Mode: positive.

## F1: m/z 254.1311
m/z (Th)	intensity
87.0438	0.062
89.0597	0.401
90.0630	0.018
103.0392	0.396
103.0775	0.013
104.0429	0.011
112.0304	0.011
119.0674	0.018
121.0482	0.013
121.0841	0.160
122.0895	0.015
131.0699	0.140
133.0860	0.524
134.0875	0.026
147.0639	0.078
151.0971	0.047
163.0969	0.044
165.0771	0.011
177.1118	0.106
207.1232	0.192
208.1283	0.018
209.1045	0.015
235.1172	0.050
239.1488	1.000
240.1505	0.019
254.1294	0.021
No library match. No confident formula. Elutes at 2.0 min.

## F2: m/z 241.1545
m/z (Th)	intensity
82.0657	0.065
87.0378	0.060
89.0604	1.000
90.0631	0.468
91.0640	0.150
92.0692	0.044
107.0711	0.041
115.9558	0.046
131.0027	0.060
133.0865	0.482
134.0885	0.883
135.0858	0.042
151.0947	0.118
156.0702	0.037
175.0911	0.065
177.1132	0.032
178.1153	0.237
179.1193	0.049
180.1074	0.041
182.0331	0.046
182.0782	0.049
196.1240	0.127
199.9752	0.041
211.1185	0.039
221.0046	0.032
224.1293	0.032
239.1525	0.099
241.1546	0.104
Ion formula probably C12H21N2O3+. A better scan would help confirm this. Elutes at 1.9 min.

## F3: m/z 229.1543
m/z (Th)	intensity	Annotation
86.0966	0.299	C5H12N+
90.0553	0.041	C3H8NO2+
110.0711	0.026
116.0703	1.000	C5H10NO2+
117.0730	0.034
126.0936	0.038
128.9533	0.024
129.0807	0.035
129.1039	0.024
132.1036	0.039
140.1078	0.031
149.0388	0.041
149.0612	0.024
154.1199	0.058
154.9453	0.045
166.0315	0.035
172.9513	0.034
173.1599	0.035
175.1240	0.032
181.9546	0.057
192.0034	0.026
193.1328	0.038
204.9648	0.059
206.1197	0.047
207.1233	0.046
211.0870	0.035
214.2016	0.039
229.1547	0.838	C11H21N2O3+ precursor
C11H21N2O3+; most likely C11H20N2O3 as [M+H]+. No structure assigned. Likely class: Carboxylic acids and derivatives. A better scan would help confirm this. Elutes at 2.0 min.

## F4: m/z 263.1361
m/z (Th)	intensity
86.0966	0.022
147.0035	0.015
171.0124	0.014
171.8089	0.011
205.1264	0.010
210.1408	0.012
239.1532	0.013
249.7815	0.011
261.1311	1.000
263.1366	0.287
Ion formula probably C12H20N2NaO3+. Another ion of the same compound would help confirm this. Elutes at 1.9 min.

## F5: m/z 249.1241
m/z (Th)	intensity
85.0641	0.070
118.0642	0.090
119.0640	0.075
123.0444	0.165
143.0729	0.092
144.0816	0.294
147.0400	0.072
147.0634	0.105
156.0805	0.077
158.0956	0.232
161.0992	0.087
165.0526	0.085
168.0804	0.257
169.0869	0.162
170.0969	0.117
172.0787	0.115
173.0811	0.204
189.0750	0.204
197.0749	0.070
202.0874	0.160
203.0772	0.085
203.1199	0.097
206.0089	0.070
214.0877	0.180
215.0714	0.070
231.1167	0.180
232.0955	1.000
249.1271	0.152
Ion formula probably C13H17N2O3+. Elutes at 2.0 min.

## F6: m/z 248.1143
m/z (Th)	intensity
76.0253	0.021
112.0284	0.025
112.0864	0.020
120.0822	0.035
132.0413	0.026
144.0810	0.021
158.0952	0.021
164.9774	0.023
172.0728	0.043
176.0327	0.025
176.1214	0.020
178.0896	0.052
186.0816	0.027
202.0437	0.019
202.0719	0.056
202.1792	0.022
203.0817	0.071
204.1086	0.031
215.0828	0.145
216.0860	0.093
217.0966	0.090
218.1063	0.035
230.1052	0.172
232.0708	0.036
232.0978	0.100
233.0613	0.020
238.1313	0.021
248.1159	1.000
Ion formula probably C11H14N5O2+. Elutes at 1.9 min.

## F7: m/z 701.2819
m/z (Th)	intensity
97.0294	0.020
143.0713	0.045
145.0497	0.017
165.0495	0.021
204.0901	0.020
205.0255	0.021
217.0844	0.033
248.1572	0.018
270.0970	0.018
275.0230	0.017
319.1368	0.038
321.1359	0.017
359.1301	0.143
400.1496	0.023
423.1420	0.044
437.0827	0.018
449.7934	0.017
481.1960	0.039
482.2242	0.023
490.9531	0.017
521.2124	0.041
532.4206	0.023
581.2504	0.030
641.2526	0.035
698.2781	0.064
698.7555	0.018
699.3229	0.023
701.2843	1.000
Ion formula probably C27H50NaO19+. Another ion of the same compound would help confirm this. Elutes at 2.0 min.

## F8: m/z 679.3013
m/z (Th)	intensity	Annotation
85.0327	0.037
97.0259	0.096
98.0322	0.040
103.0389	0.023
111.0449	0.050	C6H7O2+
113.0598	0.173	C6H9O2+
114.0689	0.031
117.0536	0.031
127.0394	0.084	C6H7O3+
139.0739	0.038
143.0709	1.000	C7H11O3+
144.0750	0.053
145.0523	0.065
155.0728	0.036
179.0965	0.035
183.0927	0.024
185.0821	0.290	C9H13O4+
186.0971	0.028
203.0915	0.509	C9H15O5+
204.0948	0.105
221.1051	0.329
222.1029	0.055
279.1431	0.263
280.1452	0.057
383.1556	0.067	C15H27O11+
442.2500	0.033
455.1172	0.023
521.6852	0.029
C27H51O19+; most likely C27H50O19 as [M+H]+. No structure assigned. Elutes at 2.0 min.

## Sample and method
Organism: Homo sapiens
Instrument: maXis
Study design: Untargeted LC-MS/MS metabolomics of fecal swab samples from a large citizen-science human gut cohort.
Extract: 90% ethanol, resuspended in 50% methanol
Clinical group: healthy
Material: feces
Title: AmericanGut3K dataset
Keywords: Fecal
Repository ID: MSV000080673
